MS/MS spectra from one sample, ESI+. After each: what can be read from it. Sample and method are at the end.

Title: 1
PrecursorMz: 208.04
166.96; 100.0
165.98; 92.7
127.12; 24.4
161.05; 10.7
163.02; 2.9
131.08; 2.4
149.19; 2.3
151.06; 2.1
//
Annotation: Likely inorganic or metal-containing ion. tR 23.1 min.

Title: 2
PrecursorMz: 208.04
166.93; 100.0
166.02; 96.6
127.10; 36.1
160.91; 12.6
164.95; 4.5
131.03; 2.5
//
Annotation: Likely inorganic or metal-containing ion. A better scan would help confirm this. tR 23.2 min.

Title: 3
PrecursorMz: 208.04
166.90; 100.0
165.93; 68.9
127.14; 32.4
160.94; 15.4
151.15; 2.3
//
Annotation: Likely inorganic or metal-containing ion. tR 23.2 min.

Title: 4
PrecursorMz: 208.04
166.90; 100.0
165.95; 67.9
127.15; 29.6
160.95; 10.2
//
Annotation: Likely inorganic or metal-containing ion. tR 23.1 min.

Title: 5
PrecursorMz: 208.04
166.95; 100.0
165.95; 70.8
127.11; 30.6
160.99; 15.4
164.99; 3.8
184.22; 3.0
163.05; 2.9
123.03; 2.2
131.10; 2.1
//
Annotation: Likely inorganic or metal-containing ion. A better scan would help confirm this. tR 23.1 min.

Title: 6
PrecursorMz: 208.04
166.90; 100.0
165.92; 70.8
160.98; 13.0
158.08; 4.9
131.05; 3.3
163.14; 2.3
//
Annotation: Likely inorganic or metal-containing ion. A better scan would help confirm this. tR 23.1 min.

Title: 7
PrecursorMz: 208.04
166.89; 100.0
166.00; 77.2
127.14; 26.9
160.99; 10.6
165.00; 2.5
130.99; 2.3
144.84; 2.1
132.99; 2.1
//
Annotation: Likely inorganic or metal-containing ion. A better scan would help confirm this. tR 23.1 min.

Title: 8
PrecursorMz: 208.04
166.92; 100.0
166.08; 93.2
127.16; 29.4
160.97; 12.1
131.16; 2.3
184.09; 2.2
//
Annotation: Likely inorganic or metal-containing ion. A better scan would help confirm this. tR 23.0 min.

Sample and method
Organism or sample type: Thalassiosira pseudonana
Instrument: Thermo Scientific LTQ FT Ultra
Preparation in this study: Extracts reconstituted in 90:10 water:acetonitrile; reverse-phase Synergi Fusion-RP column; LTQ FT Ultra, ESI positive, m/z 100-1000.
Extract: 90:10 water:acetonitrile
Method: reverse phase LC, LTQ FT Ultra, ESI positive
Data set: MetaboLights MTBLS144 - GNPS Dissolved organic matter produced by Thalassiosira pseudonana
Keywords: Thalassiosira pseudonana
Accession: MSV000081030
